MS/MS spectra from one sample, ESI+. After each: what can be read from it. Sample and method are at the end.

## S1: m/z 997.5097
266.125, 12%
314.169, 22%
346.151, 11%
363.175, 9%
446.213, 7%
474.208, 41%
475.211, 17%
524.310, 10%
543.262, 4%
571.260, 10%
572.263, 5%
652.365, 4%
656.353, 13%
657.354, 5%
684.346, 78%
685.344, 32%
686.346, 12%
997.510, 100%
Likely formula C46H68N12O13 ([M+H]+, ion C46H69N12O13+). Confidence 0.72. Eluted at 4.0 min.
Candidates for C46H68N12O13 [M+H]+, with the chance of each: CC(C)CC(NC(=O)C1CCCN1C(=O)C(CCC(N)=O)NC(=O)C(Cc1cnc[nH]1)NC(=O)C1CCCN1C(=O)C1CCC(=O)N1)C(=O)N1CCCC1C(=O)N1CCCC1C(=O)NC(C(=O)O)C(C)O (in silico), p=0.08; CCC(C)C(NC(=O)C1CCCN1C(=O)C(CCC(N)=O)NC(=O)C(Cc1cnc[nH]1)NC(=O)C1CCCN1C(=O)C1CCC(=O)N1)C(=O)N1CCCC1C(=O)N1CCCC1C(=O)NC(C(=O)O)C(C)O (in silico), p=0.03; other, p=0.89

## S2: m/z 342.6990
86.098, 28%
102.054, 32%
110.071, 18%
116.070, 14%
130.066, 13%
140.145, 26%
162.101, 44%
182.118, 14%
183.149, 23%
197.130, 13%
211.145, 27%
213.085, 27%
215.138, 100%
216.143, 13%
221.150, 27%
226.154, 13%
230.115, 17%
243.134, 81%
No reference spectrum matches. No confident formula. Small ions: 140.145 C9H18N+, 102.054 C4H8NO2+, 86.098 C5H12N+. Commonly read as 86.098 (leucine or isoleucine immonium), though other structures fit. Eluted at 4.3 min.

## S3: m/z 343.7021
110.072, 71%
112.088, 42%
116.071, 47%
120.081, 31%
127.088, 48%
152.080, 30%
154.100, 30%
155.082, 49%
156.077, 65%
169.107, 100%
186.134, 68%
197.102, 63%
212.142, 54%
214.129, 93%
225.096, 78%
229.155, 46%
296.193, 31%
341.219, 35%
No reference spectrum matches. No confident formula. Small ions: 116.071 C5H10NO2+. Eluted at 4.5 min.

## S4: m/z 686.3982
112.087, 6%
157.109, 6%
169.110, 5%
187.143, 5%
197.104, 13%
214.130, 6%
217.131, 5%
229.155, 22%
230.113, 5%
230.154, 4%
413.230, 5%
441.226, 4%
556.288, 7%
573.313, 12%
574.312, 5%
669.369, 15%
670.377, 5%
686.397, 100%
Tentatively CCC(C)C(NC(=O)C1CCCN1C(=O)C(Cc1ccccc1)NC(=O)C1CCCN1C(=O)CNC(=O)C(N)CCCNC(=N)N)C(=O)O or a related isomer (C33H51N9O7, [M+H]+). Likely class: Polypeptides. Confidence 0.60. Eluted at 4.5 min.
Candidates for C33H51N9O7 [M+H]+, with the chance of each: CCC(C)C(NC(=O)C1CCCN1C(=O)C(Cc1ccccc1)NC(=O)C1CCCN1C(=O)CNC(=O)C(N)CCCNC(=N)N)C(=O)O, p=0.60; CC(C)CC(NC(=O)C1CCCN1C(=O)C(Cc1ccccc1)NC(=O)C1CCCN1C(=O)CNC(=O)C(N)CCCNC(=N)N)C(=O)O (in silico), p=0.03; other, p=0.37

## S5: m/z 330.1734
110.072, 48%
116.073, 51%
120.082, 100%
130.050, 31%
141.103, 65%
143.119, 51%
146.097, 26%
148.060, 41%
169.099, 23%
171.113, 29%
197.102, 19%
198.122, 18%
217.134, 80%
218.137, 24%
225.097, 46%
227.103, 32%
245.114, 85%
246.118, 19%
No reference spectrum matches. No confident formula. Eluted at 4.3 min.

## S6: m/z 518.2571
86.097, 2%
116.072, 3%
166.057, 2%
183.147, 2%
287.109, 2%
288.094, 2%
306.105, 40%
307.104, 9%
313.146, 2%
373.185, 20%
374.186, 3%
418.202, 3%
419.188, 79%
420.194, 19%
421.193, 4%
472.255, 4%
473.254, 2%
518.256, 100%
Fragments: 472.255 C22H35N5NaO5+, 419.188 C18H28N4NaO6+. Likely formula C23H37N5O7 ([M+Na]+, ion C23H37N5NaO7+). Confidence 0.84. Eluted at 4.3 min.

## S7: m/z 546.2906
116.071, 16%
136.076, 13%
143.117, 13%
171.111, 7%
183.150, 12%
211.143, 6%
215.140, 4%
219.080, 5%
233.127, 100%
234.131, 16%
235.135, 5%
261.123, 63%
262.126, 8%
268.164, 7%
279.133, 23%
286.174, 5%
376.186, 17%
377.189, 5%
Fragments: 183.150 C10H19N2O+, 143.117 C7H15N2O+, 136.076 C8H10NO+, 116.071 C5H10NO2+. Tentatively CC(N)C(=O)NC(C(=O)N1CCCC1C(=O)NC(Cc1ccc(O)cc1)C(=O)N1CCCC1C(=O)O)C(C)C or a related isomer (C27H39N5O7, [M+H]+). Likely class: Polypeptides. Confidence 0.62. Eluted at 4.0 min.
Candidates for C27H39N5O7 [M+H]+, with the chance of each: CC(N)C(=O)NC(C(=O)N1CCCC1C(=O)NC(Cc1ccc(O)cc1)C(=O)N1CCCC1C(=O)O)C(C)C, p=0.62; other, p=0.38

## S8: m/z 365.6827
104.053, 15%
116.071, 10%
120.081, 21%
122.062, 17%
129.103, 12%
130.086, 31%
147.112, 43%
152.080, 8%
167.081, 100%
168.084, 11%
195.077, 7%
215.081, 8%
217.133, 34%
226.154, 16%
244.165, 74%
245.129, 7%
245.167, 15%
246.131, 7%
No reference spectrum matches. No confident formula. Small ions: 116.071 C5H10NO2+. Eluted at 4.5 min.

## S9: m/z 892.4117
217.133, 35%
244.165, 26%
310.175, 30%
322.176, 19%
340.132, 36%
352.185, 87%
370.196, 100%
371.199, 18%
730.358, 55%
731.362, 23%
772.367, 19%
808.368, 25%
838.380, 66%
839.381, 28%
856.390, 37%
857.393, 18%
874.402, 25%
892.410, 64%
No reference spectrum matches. No confident formula. Mass differences fit H2O to 874.402, 2 H2O to 856.390, 3 H2O to 838.380, C6H10O5 to 730.358. Eluted at 4.4 min.

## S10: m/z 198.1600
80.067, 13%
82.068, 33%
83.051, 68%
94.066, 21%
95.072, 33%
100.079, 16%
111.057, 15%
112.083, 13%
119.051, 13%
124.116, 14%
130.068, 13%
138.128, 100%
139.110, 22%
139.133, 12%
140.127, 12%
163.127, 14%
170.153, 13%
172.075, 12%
Ion formula probably C10H20N3O+. The call may need more than this one scan. Confidence 0.56. Eluted at 4.0 min.

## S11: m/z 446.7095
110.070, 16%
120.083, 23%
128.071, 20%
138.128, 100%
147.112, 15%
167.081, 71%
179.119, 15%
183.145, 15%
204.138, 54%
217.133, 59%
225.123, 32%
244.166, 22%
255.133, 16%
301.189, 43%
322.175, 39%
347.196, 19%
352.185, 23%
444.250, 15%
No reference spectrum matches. No confident formula. Small ions: 147.112 C6H15N2O2+. Eluted at 4.5 min.

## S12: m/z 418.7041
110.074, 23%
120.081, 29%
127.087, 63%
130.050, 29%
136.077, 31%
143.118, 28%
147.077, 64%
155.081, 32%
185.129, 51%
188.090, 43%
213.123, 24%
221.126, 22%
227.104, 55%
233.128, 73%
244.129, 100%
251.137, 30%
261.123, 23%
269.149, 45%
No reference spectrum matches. No confident formula. Eluted at 4.0 min.

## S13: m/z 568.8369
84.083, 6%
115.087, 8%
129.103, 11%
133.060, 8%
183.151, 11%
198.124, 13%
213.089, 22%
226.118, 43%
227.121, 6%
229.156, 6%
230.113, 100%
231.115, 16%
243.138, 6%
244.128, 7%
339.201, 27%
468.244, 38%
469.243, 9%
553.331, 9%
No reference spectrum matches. No confident formula. Small ions: 115.087 C5H11N2O+, 84.083 C5H10N+. Eluted at 4.5 min.

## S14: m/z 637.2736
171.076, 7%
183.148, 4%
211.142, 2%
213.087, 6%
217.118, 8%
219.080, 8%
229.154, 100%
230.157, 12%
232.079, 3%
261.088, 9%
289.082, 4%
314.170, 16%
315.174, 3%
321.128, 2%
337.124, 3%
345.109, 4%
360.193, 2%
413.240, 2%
Fragment formulas: 229.154 C11H21N2O3+, 217.118 C9H17N2O4+, 213.087 C9H13N2O4+, 171.076 C7H11N2O3+. Ion formula probably C26H45N4O12S+. Confidence 0.54. Eluted at 4.3 min.

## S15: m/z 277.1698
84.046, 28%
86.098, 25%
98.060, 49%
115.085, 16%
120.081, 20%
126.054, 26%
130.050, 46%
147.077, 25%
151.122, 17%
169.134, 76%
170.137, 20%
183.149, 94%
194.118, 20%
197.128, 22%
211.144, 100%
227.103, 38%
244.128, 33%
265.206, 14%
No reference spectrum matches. No confident formula. Small ions: 115.085 C5H11N2O+, 86.098 C5H12N+, 84.046 C4H6NO+. Commonly read as 86.098 (leucine or isoleucine immonium), 84.046 (glutamate or glutamine fragment), though other structures fit. Eluted at 3.9 min.

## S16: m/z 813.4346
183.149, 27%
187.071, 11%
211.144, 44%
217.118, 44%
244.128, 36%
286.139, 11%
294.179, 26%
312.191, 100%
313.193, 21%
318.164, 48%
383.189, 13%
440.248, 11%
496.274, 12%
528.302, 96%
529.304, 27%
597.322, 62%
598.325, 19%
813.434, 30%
Likely formula C36H60N8O13 ([M+H]+, ion C36H61N8O13+). Confidence 0.81. Eluted at 4.1 min.

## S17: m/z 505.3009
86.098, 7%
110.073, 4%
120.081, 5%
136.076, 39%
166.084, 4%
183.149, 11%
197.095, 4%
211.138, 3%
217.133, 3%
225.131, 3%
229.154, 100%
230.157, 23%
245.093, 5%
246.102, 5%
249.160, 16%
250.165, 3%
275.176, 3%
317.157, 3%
Assigned ions: 249.160 C14H21N2O2+, 229.154 C11H21N2O3+, 136.076 C8H10NO+. Tentatively CCC(C)C(NC(=O)C1CCCN1C(=O)C(NC(=O)C(N)Cc1ccc(O)cc1)C(C)CC)C(=O)O or a related isomer (C26H40N4O6, [M+H]+). Confidence 0.52. Eluted at 4.5 min.
Candidates for C26H40N4O6 [M+H]+, with the chance of each: CCC(C)C(NC(=O)C1CCCN1C(=O)C(NC(=O)C(N)Cc1ccc(O)cc1)C(C)CC)C(=O)O, p=0.38; CCC(C)C(NC(=O)C1CCCN1C(=O)C(CC(C)C)NC(=O)C(N)Cc1ccc(O)cc1)C(=O)O (in silico), p=0.03; CCC(C)C(NC(=O)C(N)Cc1ccc(O)cc1)C(=O)N1CCCC1C(=O)NC(CC(C)C)C(=O)O (in silico), p=0.03; other, p=0.56

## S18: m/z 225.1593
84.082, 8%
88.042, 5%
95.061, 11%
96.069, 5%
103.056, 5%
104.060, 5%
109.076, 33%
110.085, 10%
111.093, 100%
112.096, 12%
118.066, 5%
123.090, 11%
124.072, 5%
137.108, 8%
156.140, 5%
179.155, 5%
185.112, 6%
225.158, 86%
Ion formula C12H21N2O2+; adduct and structure open. A better scan would help confirm this. Confidence 0.97. Eluted at 3.9 min.

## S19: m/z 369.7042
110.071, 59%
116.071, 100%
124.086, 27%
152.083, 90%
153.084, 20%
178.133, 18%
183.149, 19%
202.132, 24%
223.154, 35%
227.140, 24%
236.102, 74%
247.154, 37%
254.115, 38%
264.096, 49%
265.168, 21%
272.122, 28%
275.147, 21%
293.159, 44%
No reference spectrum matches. No confident formula. Small ions: 116.071 C5H10NO2+. Eluted at 4.5 min.

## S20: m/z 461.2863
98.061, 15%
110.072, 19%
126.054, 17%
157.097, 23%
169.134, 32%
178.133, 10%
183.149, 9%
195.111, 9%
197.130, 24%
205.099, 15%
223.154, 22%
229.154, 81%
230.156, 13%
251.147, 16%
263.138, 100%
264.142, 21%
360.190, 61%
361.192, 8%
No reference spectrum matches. Ranked ion formulas (unconfirmed): C22H41N2O8+ (score 0.21, explains 92%). Eluted at 4.2 min.

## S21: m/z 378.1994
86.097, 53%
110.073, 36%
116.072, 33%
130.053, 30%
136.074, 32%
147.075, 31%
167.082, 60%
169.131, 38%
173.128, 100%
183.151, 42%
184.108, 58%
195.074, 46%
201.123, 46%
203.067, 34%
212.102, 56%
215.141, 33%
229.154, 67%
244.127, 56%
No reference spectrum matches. No confident formula. Small ions: 147.075 C5H11N2O3+, 116.072 C5H10NO2+, 86.097 C5H12N+. Commonly read as 86.097 (leucine or isoleucine immonium), though other structures fit. Eluted at 4.4 min.

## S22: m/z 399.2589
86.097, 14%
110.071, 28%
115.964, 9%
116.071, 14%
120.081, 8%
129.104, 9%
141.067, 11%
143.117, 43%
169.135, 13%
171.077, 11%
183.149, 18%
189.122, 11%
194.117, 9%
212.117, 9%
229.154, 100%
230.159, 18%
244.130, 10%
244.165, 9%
Ion formula probably C19H35N4O5+. Confidence 0.85. Eluted at 4.0 min.
Candidates for C19H34N4O5 [M+H]+, with the chance of each: CCC(C)C(NC(=O)C1CCCN1C(=O)C(NC(=O)C(C)N)C(C)C)C(=O)O, p=0.15; other, p=0.85

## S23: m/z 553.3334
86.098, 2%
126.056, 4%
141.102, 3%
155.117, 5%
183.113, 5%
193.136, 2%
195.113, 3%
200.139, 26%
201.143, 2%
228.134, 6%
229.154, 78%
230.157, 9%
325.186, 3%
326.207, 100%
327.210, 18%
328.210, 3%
Peaks explained: 229.154 C11H21N2O3+, 200.139 C9H18N3O2+, 183.113 C9H15N2O2+, 126.056 C6H8NO2+. Tentatively CCC(C)C(NC(=O)C(N)CC(N)=O)C(=O)N1CCCC1C(=O)N1CCCC1C(=O)NC(CC(C)C)C(=O)O or a related isomer (C26H44N6O7, [M+H]+). Likely class: Polypeptides. Confidence 0.52. Eluted at 4.4 min.
Candidates for C26H44N6O7 [M+H]+, with the chance of each: CCC(C)C(NC(=O)C(N)CC(N)=O)C(=O)N1CCCC1C(=O)N1CCCC1C(=O)NC(CC(C)C)C(=O)O, p=0.30; CCC(C)C(NC(=O)C1CCCN1C(=O)C1CCCN1C(=O)C(NC(=O)C(N)CC(N)=O)C(C)CC)C(=O)O (in silico), p=0.10; other, p=0.60

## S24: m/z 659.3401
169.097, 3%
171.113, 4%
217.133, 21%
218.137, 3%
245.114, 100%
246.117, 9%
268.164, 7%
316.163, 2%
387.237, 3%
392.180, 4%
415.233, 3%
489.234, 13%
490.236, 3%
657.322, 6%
Likely CC(NC(=O)C(N)C(C)C)C(=O)N1CCCC1C(=O)NC(Cc1ccccc1)C(=O)N1CCCC1C(=O)NC(CCC(=O)O)C(=O)O or a close isomer (C32H46N6O9, [M+H]+). Likely class: Carboxylic acids and derivatives. Confidence 0.80. Eluted at 4.2 min.
Candidates for C32H46N6O9 [M+H]+, with the chance of each: CC(NC(=O)C(N)C(C)C)C(=O)N1CCCC1C(=O)NC(Cc1ccccc1)C(=O)N1CCCC1C(=O)NC(CCC(=O)O)C(=O)O, p=0.80; other, p=0.20

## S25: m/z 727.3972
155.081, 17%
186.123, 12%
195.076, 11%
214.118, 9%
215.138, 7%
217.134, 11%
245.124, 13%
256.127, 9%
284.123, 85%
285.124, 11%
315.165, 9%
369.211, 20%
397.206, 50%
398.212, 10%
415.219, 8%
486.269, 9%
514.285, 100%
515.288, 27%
Fragment formulas: 186.123 C8H16N3O2+, 155.081 C7H11N2O2+. Ion formula probably C32H55N8O11+. Confidence 0.88. Eluted at 4.3 min.

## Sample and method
Organism or sample type: Staphylococcus aureus
MS platform: maxis
Preparation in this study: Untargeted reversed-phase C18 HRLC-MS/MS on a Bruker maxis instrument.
Study design: Untargeted metabolomics of two growth media, cation-adjusted Mueller-Hinton broth and RPMI, each with or without Staphylococcus aureus. The design compares culture against medium-only controls in each medium.
Run details: medium: RPMI
Project: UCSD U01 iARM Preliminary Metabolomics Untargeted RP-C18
